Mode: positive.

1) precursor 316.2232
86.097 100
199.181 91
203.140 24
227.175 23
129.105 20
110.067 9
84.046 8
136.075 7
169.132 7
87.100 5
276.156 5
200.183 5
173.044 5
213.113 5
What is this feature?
Ion C15H30N3O4+, likely [M+H]+ of C15H29N3O4; structure open. A better scan would help confirm this. (p = 0.74). Observed at 1.3 min.
Assigned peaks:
86.097: C5H12N+
136.075: C8H10NO+
203.140: C9H19N2O3+
213.113: C11H17O4+
227.175: C12H23N2O2+ (loss of C3H7NO2)
Ranked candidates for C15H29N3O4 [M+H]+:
Leu-Leu-Ala, CC(C)CC(N)C(=O)NC(CC(C)C)C(=O)NC(C)C(=O)O: 0.15
Ile-Ile-Ala, CCC(C)C(N)C(=O)NC(C(=O)NC(C)C(=O)O)C(C)CC: 0.08
Ile-Leu-Ala, CCC(C)C(N)C(=O)NC(CC(C)C)C(=O)NC(C)C(=O)O: 0.07
Leu-Ile-Ala, CCC(C)C(NC(=O)C(N)CC(C)C)C(=O)NC(C)C(=O)O: 0.06
Leu-Ala-Leu, CC(C)CC(N)C(=O)NC(C)C(=O)NC(CC(C)C)C(=O)O: 0.04
other: 0.60

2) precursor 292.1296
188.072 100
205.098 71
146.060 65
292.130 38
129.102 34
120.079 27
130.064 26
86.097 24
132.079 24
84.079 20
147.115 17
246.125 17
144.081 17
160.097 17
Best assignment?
The ion is C14H18N3O4+. (p = 0.98). Observed at 1.3 min.
Assigned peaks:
84.079: C5H10N+
86.097: C5H12N+
129.102: C6H13N2O+
130.064: C9H8N+
144.081: C10H10N+
146.060: C9H8NO+
160.097: C7H14NO3+
205.098: C11H13N2O2+ (loss of C3H5NO2)
246.125: C13H16N3O2+ (loss of CH2O2)
292.130: precursor

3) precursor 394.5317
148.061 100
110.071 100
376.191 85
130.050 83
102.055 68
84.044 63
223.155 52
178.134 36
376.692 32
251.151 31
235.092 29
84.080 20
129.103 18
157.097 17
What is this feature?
Small ions: 130.050 C5H8NO3+, 129.103 C6H13N2O+, 102.055 C4H8NO2+, 84.080 C5H10N+, 84.044 C4H6NO+. Observed at 1.3 min.

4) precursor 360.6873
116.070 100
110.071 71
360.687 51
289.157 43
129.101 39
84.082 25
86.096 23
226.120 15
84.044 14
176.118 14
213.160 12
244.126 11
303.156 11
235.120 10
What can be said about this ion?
Small ions: 116.070 C5H10NO2+, 86.096 C5H12N+. Observed at 1.3 min.

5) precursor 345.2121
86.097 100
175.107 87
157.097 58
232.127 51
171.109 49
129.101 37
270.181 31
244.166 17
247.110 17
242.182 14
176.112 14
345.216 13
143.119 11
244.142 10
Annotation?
Best ion formula, uncertain: C15H29N4O5+. (p = 0.60). Observed at 1.3 min.
Assigned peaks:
86.097: C5H12N+
129.101: C6H13N2O+
157.097: C7H13N2O2+
175.107: C7H15N2O3+
232.127: C9H18N3O4+
244.142: C14H18N3O+
270.181: C13H24N3O3+ (loss of C2H5NO2)

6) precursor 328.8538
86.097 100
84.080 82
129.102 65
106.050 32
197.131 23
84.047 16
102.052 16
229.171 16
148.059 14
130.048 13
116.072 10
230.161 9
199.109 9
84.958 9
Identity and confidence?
Small ions: 86.097 C5H12N+, 84.080 C5H10N+. Observed at 1.3 min.

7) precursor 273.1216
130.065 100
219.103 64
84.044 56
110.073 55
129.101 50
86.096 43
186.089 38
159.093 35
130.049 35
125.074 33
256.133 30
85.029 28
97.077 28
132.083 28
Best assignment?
Small ions: 130.065 C9H8N+, 86.096 C5H12N+, 85.029 C4H5O2+, 84.044 C4H6NO+. Candidate ion formulas, none certain: C15H17N2O3+ 0.15. Observed at 1.4 min.

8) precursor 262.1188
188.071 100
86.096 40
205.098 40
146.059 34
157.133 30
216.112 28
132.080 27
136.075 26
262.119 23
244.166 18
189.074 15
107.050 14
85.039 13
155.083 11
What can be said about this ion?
[M+H]+ of C13H15N3O3; a weak lead is Glycyl-tryptophan, NCC(=O)NC(Cc1c[nH]c2ccccc12)C(=O)O or something close to it. Likely class: Carboxylic acids and derivatives. (p = 0.66). Observed at 1.4 min.
Assigned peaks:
85.039: C3H5N2O+
86.096: C5H12N+
107.050: C7H7O+
132.080: C9H10N+
136.075: C8H10NO+
146.059: C9H8NO+
188.071: C11H10NO2+ (loss of C2H6N2O)
205.098: C11H13N2O2+ (loss of C2H3NO)
216.112: C12H14N3O+ (loss of CH2O2)
262.119: precursor
Ranked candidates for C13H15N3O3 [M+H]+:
Glycyl-tryptophan, NCC(=O)NC(Cc1c[nH]c2ccccc12)C(=O)O: 0.66
other: 0.34

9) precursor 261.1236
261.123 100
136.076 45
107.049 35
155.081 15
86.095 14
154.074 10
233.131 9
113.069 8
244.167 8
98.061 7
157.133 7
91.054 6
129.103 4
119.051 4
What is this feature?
Likely cyclo(tyrosyl-prolyl), O=C1NC(Cc2ccc(O)cc2)C(=O)N2CCCC12 or a close isomer (C14H16N2O3, [M+H]+). Likely class: Carboxylic acids and derivatives. (p = 0.80). Observed at 1.4 min.
Assigned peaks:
91.054: C7H7+
107.049: C7H7O+
129.103: C6H13N2O+
136.076: C8H10NO+
154.074: C7H10N2O2+•
155.081: C7H11N2O2+
261.123: precursor
Ranked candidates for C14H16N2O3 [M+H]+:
cyclo(tyrosyl-prolyl), O=C1NC(Cc2ccc(O)cc2)C(=O)N2CCCC12: 0.80
other: 0.20

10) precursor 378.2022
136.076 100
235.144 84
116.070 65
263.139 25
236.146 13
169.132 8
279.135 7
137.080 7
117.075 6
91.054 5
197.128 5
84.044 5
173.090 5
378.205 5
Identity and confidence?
[M+H]+ of C19H27N3O5; a weak lead is Tyr-Val-Pro, CC(C)C(NC(=O)C(N)Cc1ccc(O)cc1)C(=O)N1CCCC1C(=O)O or something close to it. Likely class: Carboxylic acids and derivatives. (p = 0.52). Observed at 1.5 min.
Assigned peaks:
84.044: C4H6NO+
91.054: C7H7+
116.070: C5H10NO2+
136.076: C8H10NO+
169.132: C9H17N2O+
197.128: C10H17N2O2+
235.144: C13H19N2O2+
263.139: C14H19N2O3+
279.135: C14H19N2O4+ (loss of C5H9NO)
378.205: precursor
Ranked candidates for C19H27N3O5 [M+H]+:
Val-Tyr-Pro, CC(C)C(N)C(=O)NC(Cc1ccc(O)cc1)C(=O)N1CCCC1C(=O)O: 0.27
Tyr-Val-Pro, CC(C)C(NC(=O)C(N)Cc1ccc(O)cc1)C(=O)N1CCCC1C(=O)O: 0.20
other: 0.53

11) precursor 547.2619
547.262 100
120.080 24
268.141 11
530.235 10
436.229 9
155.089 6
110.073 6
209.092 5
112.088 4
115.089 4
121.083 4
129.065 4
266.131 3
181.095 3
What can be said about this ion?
Ion C24H35N8O7+, likely [M+H]+ of C24H34N8O7; structure open. Likely class: Polypeptides. A better scan would help confirm this. (p = 0.87). Observed at 1.5 min.
Assigned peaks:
120.080: C8H10N+
129.065: C5H9N2O2+
209.092: C10H13N2O3+
530.235: C24H32N7O7+ (loss of NH3)
547.262: precursor
Ranked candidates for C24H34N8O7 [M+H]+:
N=C(N)NCCCC(NC(=O)C1CCC(=O)N1)C(=O)NC(Cc1ccccc1)C(=O)NC(CC(N)=O)C(=O)O (in silico): 0.14
other: 0.86

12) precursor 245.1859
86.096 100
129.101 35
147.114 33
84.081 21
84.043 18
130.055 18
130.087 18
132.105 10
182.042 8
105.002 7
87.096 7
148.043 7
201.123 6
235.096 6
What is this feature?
Ion C12H25N2O3+, likely [M+H]+ of C12H24N2O3; structure open. Likely class: Carboxylic acids and derivatives. (p = 0.83). Observed at 1.5 min.
Assigned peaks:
84.081: C5H10N+
86.096: C5H12N+
129.101: C6H13N2O+
130.087: C6H12NO2+
201.123: C9H17N2O3+ (loss of C3H8)

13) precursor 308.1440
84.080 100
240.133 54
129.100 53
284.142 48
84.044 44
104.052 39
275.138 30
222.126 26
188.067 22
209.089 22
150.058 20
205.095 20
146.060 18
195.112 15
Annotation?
Small ions: 84.080 C5H10N+, 84.044 C4H6NO+. Observed at 1.5 min.

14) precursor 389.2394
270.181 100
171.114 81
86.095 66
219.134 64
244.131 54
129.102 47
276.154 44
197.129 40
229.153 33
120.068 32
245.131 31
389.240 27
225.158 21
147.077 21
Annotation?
Best ion formula, uncertain: C17H33N4O6+. (p = 0.57). Observed at 1.5 min.
Assigned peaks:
86.095: C5H12N+
120.068: C7H8N2+•
129.102: C6H13N2O+
147.077: C5H11N2O3+
171.114: C8H15N2O2+
197.129: C10H17N2O2+
219.134: C9H19N2O4+
225.158: C12H21N2O2+
229.153: C11H21N2O3+
244.131: C15H18NO2+
270.181: C13H24N3O3+
276.154: C11H22N3O5+
389.240: precursor
Ranked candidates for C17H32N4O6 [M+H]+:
CC(C)CC(N)C(=O)NCC(=O)NC(C(=O)NC(C(=O)O)C(C)O)C(C)C (in silico): 0.06
CC(N)C(=O)NC(C(=O)NC(C(=O)NC(C(=O)O)C(C)O)C(C)C)C(C)C: 0.04
CCC(C)C(N)C(=O)NCC(=O)NC(C(=O)NC(C(=O)O)C(C)O)C(C)C (in silico): 0.03
other: 0.87

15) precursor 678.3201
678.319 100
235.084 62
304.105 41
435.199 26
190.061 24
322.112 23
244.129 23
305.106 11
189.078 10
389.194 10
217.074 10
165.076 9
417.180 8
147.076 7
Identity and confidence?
Best ion formula, uncertain: C29H44N9O10+. (p = 0.84). Observed at 1.5 min.
Assigned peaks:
147.076: C5H11N2O3+
190.061: C9H8N3O2+
217.074: C15H9N2+
678.319: precursor

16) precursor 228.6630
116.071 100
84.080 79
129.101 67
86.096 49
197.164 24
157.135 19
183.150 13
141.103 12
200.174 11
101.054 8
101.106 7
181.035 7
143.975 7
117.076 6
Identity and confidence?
Not annotated. Observed at 1.6 min.

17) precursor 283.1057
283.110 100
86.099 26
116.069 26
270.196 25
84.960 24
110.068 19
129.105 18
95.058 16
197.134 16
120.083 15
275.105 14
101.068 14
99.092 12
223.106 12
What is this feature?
Small ions: 116.069 C5H10NO2+, 99.092 C5H11N2+. Observed at 1.6 min.

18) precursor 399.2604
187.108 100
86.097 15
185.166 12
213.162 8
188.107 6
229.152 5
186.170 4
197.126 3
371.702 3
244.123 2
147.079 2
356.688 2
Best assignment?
Ion C19H35N4O5+, likely [M+H]+ of C19H34N4O5; structure open. Likely class: Polypeptides. (p = 0.80). Observed at 1.6 min.
Assigned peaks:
86.097: C5H12N+
187.108: C8H15N2O3+
188.107: C12H14NO+
213.162: C16H21+
Ranked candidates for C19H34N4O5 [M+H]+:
CCC(C)C(NC(=O)C(N)C(C)C)C(=O)N1CCCC1C(=O)NC(C)C(=O)O (in silico): 0.07
CC(C)CC(N)C(=O)NC(C(=O)N1CCCC1C(=O)NC(C)C(=O)O)C(C)C (in silico): 0.05
CCC(C)C(N)C(=O)NC(C(=O)N1CCCC1C(=O)NC(C)C(=O)O)C(C)C (in silico): 0.03
CC(C)CC(NC(=O)C(N)C(C)C)C(=O)N1CCCC1C(=O)NC(C)C(=O)O (in silico): 0.03
other: 0.82

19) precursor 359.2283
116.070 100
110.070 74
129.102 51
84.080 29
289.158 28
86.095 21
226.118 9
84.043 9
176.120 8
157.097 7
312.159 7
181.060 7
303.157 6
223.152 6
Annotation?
Ion C16H31N4O5+, likely [M+H]+ of C16H30N4O5; structure open. A better scan would help confirm this. (p = 0.84). Observed at 1.6 min.
Assigned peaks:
84.043: C4H6NO+
84.080: C5H10N+
86.095: C5H12N+
110.070: C5H8N3+
116.070: C5H10NO2+
129.102: C6H13N2O+
157.097: C7H13N2O2+
181.060: C8H9N2O3+
223.152: C10H23O5+
226.118: C10H16N3O3+
Ranked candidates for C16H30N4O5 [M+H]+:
Ile-Gln-Val, CCC(C)C(N)C(=O)NC(CCC(N)=O)C(=O)NC(C(=O)O)C(C)C: 0.15
Leu-Gln-Val, CC(C)CC(N)C(=O)NC(CCC(N)=O)C(=O)NC(C(=O)O)C(C)C: 0.09
other: 0.76

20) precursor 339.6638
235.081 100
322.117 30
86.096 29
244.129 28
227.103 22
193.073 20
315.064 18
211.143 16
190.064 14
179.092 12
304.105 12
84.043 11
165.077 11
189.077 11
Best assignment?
Small ions: 86.096 C5H12N+. Observed at 1.6 min.

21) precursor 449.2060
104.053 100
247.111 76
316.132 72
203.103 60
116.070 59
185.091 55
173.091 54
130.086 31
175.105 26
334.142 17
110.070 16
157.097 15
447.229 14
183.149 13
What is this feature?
Likely CSCCC(NC(=O)C(NC(=O)C(N)C(C)O)C(C)O)C(=O)N1CCCC1C(=O)O or a close isomer (C18H32N4O7S, [M+H]+). Likely class: Carboxylic acids and derivatives. (p = 0.77). Observed at 1.7 min.
Assigned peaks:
104.053: C4H10NS+
110.070: C5H8N3+
116.070: C5H10NO2+
130.086: C6H12NO2+
157.097: C7H13N2O2+
173.091: C7H13N2O3+
183.149: C10H19N2O+
185.091: C8H13N2O3+
203.103: C8H15N2O4+
247.111: C10H19N2O3S+
316.132: C13H22N3O4S+
334.142: C13H24N3O5S+
Ranked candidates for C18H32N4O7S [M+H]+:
CSCCC(NC(=O)C(NC(=O)C(N)C(C)O)C(C)O)C(=O)N1CCCC1C(=O)O: 0.77
other: 0.23

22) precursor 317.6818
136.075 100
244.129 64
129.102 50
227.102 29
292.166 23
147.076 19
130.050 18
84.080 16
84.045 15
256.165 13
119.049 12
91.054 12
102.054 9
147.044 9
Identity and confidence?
Small ions: 102.054 C4H8NO2+, 91.054 C7H7+, 84.080 C5H10N+, 84.045 C4H6NO+. Observed at 1.7 min.

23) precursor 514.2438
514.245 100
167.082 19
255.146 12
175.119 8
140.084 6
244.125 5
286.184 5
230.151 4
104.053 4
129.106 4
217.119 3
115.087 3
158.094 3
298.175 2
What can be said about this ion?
Ion C21H36N7O6S+, likely [M+H]+ of C21H35N7O6S; structure open. A better scan would help confirm this. (p = 0.77). Observed at 1.7 min.
Assigned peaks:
104.053: C4H10NS+
115.087: C5H11N2O+
167.082: C8H11N2O2+
175.119: C6H15N4O2+
217.119: C10H13N6+
244.125: C5H18N5O6+
514.245: precursor

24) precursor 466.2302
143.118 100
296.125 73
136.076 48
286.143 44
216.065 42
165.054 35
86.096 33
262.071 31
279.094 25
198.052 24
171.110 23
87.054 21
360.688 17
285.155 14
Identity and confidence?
Ion C21H32N5O7+, likely [M+H]+ of C21H31N5O7; structure open. A better scan would help confirm this. (p = 0.72). Observed at 1.8 min.
Assigned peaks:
86.096: C5H12N+
136.076: C8H10NO+
143.118: C7H15N2O+
165.054: C9H9O3+
216.065: C12H10NO3+
262.071: C13H12NO5+
279.094: C8H15N4O7+
285.155: C12H21N4O4+
286.143: C17H20NO3+
Ranked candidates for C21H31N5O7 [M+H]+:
CC(C)CC(NC(=O)CN)C(=O)NC(CC(N)=O)C(=O)NC(Cc1ccc(O)cc1)C(=O)O (in silico): 0.12
other: 0.88

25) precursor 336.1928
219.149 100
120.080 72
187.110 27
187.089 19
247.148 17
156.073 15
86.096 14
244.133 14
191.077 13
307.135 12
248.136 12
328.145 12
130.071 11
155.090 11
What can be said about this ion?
Ion C17H26N3O4+, likely [M+H]+ of C17H25N3O4; structure open. A better scan would help confirm this. (p = 0.90). Observed at 1.8 min.
Assigned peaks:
86.096: C5H12N+
120.080: C8H10N+
219.149: C13H19N2O+
244.133: C15H18NO2+ (loss of C2H8N2O2)

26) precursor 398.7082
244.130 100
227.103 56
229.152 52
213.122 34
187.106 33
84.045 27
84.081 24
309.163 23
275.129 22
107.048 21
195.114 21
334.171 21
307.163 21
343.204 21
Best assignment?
Small ions: 84.081 C5H10N+, 84.045 C4H6NO+. Observed at 1.8 min.

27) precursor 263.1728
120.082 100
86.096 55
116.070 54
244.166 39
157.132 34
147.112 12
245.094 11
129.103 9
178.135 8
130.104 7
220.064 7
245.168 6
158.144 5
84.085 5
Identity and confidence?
Small ions: 147.112 C6H15N2O2+, 116.070 C5H10NO2+, 86.096 C5H12N+. Observed at 1.8 min.

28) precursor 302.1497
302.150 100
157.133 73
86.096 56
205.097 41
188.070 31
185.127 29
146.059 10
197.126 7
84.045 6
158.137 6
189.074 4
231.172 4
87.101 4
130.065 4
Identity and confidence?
The ion is C16H20N3O3+. Likely class: Carboxylic acids and derivatives. (p = 0.92). Observed at 1.8 min.
Assigned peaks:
84.045: C4H6NO+
86.096: C5H12N+
130.065: C9H8N+
146.059: C9H8NO+
188.070: C11H10NO2+
197.126: C10H17N2O2+
205.097: C11H13N2O2+ (loss of C5H7NO)
302.150: precursor

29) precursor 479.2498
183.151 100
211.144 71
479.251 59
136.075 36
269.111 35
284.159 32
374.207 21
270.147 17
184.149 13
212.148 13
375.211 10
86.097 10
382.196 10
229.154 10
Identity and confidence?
Ion C23H35N4O7+, likely [M+H]+ of C23H34N4O7; structure open. Likely class: Polypeptides. (p = 0.97). Observed at 1.8 min.
Assigned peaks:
86.097: C5H12N+
136.075: C8H10NO+
211.144: C11H19N2O2+
229.154: C11H21N2O3+
269.111: C12H17N2O5+
284.159: C13H22N3O4+
374.207: C20H28N3O4+
382.196: C18H28N3O6+ (loss of C5H7NO)
Ranked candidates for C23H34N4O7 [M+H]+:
CCC(C)C(NC(=O)C1CCCN1)C(=O)NC(Cc1ccc(O)cc1)C(=O)NC(CO)C(=O)O (in silico): 0.06
CC(C)CC(NC(=O)C1CCCN1)C(=O)NC(Cc1ccc(O)cc1)C(=O)NC(CO)C(=O)O (in silico): 0.04
other: 0.90

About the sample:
Organism listed for the study: Homo sapiens
Instrument: maXis
Run details: medium: tryptic soy broth; setting: aerobic; extract: SPE, 100% methanol elution; method: C18 reverse phase, positive ESI, maXis Impact HD; strain: Klebsiella oxytoca MIT 10-5244; material: culture supernatant
Data set: HMP cultures full set
